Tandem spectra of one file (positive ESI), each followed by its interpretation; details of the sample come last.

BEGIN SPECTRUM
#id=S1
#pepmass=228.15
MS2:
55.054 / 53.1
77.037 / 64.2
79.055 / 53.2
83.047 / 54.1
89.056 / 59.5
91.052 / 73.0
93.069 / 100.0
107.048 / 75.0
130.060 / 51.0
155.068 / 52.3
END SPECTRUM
Unassigned. Retention 3.4 min.

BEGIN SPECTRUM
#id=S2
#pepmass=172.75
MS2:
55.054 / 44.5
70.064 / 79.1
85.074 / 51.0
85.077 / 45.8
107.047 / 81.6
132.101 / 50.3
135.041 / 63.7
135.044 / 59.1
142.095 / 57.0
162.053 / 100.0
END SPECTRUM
Unassigned. Retention 3.4 min.

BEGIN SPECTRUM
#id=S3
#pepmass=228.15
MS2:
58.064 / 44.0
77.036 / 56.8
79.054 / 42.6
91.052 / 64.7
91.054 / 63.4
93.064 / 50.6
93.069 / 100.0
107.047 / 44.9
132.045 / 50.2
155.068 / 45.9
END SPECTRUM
Low-mass fragments fit 91.054 C7H7+. Retention 3.4 min.

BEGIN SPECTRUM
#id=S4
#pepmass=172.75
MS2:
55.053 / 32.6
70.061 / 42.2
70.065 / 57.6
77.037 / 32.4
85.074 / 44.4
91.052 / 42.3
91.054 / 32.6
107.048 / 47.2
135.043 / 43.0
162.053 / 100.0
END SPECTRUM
Unknown. Retention 3.4 min.

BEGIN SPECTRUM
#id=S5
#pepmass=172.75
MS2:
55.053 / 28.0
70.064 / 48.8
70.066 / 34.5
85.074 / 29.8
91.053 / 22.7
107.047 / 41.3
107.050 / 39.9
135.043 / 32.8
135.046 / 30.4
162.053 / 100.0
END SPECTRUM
Unknown. Retention 3.4 min.

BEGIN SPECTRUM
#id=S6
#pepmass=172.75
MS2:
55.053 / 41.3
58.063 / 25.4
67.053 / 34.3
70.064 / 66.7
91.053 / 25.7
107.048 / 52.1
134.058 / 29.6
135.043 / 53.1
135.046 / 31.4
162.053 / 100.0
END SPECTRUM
Not annotated. Retention 3.4 min.

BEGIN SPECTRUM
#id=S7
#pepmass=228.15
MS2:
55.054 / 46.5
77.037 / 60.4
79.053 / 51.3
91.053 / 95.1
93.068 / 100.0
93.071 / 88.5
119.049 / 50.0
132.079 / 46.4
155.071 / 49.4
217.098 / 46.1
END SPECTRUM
Not annotated. Retention 3.4 min.

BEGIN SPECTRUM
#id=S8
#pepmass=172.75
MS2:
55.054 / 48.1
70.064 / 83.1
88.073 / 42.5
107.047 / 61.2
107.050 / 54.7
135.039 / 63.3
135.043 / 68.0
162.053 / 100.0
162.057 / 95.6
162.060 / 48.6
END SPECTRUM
No annotation. Retention 3.4 min.

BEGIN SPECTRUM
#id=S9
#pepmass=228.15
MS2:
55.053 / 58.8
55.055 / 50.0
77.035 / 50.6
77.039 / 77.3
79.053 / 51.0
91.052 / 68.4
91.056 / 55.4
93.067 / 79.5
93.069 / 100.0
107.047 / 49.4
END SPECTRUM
Low-mass fragments fit 77.039 C6H5+, 55.055 C4H7+. Retention 3.4 min.

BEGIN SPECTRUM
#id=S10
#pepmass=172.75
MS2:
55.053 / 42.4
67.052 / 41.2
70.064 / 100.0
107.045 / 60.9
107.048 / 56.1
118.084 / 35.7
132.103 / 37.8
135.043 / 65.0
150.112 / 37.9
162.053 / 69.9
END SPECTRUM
Not annotated. Retention 3.4 min.

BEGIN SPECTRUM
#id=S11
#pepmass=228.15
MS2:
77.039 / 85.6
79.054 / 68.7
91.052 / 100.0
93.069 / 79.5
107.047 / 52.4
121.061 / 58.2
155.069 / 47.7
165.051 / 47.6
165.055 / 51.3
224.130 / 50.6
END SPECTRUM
Low-mass fragments fit 77.039 C6H5+. Retention 3.4 min.

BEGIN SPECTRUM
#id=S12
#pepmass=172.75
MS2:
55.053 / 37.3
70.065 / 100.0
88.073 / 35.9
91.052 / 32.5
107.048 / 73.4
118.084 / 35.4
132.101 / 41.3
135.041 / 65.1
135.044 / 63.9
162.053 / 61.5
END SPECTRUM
No confident match or formula. Retention 3.4 min.

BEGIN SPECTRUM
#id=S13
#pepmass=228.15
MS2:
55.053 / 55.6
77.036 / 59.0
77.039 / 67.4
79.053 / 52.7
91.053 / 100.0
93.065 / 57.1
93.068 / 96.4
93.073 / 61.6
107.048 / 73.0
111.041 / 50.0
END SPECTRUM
Low-mass fragments fit 77.039 C6H5+. Retention 3.4 min.

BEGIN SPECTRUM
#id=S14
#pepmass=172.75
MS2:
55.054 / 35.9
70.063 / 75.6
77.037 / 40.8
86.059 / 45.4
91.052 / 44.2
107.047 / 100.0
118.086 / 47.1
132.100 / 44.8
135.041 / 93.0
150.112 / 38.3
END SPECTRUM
No confident match or formula. Retention 3.5 min.

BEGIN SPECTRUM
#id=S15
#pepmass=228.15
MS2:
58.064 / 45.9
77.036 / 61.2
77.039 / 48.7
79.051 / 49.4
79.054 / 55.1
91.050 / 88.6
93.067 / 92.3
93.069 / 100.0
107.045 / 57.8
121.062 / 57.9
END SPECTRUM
Low-mass fragments fit 77.039 C6H5+. Retention 3.5 min.

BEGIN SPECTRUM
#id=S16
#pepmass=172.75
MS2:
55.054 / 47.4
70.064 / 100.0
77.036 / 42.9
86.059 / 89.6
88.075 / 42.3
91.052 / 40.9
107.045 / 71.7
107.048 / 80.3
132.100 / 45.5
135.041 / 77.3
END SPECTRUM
Unknown. Retention 3.5 min.

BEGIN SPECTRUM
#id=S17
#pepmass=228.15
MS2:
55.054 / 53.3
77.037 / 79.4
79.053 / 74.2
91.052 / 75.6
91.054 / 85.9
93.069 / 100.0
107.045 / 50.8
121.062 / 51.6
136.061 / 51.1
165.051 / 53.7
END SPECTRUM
Low-mass fragments fit 91.054 C7H7+. Retention 3.5 min.

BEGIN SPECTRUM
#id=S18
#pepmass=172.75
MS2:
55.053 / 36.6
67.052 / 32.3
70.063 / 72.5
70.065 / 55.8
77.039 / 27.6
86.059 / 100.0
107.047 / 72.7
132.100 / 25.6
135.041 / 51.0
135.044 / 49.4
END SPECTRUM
No annotation. Retention 3.5 min.

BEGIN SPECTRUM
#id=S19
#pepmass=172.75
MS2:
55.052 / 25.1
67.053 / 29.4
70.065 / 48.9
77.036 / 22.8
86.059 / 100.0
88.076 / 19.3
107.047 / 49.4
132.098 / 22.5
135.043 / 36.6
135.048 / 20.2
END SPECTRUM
Not annotated. Retention 3.5 min.

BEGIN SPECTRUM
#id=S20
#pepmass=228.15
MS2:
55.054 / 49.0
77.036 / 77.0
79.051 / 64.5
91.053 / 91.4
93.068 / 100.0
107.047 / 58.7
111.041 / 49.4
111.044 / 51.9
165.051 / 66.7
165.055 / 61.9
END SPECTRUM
No annotation. Retention 3.5 min.

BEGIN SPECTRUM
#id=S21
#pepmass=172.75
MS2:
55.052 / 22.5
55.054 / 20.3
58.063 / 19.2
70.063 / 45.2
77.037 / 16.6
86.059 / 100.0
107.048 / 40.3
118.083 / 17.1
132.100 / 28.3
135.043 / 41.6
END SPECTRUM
Not annotated. Retention 3.5 min.

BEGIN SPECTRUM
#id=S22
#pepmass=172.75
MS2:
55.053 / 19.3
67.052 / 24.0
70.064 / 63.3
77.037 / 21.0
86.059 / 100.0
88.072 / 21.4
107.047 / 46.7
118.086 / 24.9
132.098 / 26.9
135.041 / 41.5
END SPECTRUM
Unknown. Retention 3.5 min.

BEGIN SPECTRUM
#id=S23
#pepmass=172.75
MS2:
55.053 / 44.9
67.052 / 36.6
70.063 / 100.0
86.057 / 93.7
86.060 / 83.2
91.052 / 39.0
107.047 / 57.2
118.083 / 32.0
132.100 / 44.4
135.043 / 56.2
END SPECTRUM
No confident match or formula. Retention 3.5 min.

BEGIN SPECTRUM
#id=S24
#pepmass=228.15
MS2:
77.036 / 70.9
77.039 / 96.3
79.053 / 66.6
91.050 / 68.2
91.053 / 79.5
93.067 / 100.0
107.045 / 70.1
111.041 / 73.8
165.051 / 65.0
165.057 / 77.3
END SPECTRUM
Low-mass fragments fit 77.039 C6H5+. Retention 3.5 min.

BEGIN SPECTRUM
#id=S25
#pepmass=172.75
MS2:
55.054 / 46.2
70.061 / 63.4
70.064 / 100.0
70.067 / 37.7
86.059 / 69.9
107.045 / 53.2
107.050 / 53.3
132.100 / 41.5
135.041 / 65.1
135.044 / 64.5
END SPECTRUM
Unknown. Retention 3.5 min.

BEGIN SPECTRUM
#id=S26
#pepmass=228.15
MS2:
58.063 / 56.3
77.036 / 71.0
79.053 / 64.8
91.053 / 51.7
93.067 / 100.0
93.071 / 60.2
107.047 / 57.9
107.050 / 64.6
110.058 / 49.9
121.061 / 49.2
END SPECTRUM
Not annotated. Retention 3.5 min.

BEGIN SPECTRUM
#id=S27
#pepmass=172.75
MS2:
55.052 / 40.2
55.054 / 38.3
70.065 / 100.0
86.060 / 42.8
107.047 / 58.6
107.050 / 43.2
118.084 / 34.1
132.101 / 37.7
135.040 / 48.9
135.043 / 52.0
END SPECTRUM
Not annotated. Retention 3.5 min.

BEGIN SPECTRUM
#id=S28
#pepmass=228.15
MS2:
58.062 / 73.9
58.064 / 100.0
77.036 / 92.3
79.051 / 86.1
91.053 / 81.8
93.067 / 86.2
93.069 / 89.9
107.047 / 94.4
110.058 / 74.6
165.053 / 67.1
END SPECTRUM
Unassigned. Retention 3.5 min.

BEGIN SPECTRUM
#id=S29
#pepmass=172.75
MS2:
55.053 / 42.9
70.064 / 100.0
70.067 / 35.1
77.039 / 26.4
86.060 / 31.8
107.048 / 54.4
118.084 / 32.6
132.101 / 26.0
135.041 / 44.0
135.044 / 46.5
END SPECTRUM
No confident match or formula. Retention 3.6 min.

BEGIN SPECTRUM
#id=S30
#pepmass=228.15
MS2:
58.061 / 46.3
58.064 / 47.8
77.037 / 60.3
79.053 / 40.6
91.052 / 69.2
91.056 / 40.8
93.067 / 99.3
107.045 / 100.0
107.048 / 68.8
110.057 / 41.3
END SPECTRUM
Unassigned. Retention 3.6 min.

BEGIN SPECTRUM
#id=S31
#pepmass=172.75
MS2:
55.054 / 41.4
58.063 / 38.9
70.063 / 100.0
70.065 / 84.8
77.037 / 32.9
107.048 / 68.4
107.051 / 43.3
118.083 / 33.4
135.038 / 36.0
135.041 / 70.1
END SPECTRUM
Not annotated. Retention 3.6 min.

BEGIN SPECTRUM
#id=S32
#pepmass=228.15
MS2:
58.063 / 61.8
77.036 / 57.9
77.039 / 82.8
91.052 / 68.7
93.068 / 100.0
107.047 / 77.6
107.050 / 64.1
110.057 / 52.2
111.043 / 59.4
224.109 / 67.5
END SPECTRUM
Low-mass fragments fit 77.039 C6H5+. Retention 3.6 min.

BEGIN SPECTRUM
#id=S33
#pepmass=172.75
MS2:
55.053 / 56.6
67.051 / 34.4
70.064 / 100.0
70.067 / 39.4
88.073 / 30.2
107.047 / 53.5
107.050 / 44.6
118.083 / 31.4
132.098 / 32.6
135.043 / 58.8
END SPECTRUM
Unknown. Retention 3.6 min.

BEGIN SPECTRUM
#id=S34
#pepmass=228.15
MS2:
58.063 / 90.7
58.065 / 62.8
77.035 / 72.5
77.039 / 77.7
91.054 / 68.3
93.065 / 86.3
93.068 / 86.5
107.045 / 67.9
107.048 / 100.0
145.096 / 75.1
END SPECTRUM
Low-mass fragments fit 91.054 C7H7+, 77.039 C6H5+, 58.065 C3H8N+. Retention 3.6 min.

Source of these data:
Source given for the study: Water
Material: river water passive sampler extract
Method: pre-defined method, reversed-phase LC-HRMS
Keywords: Network
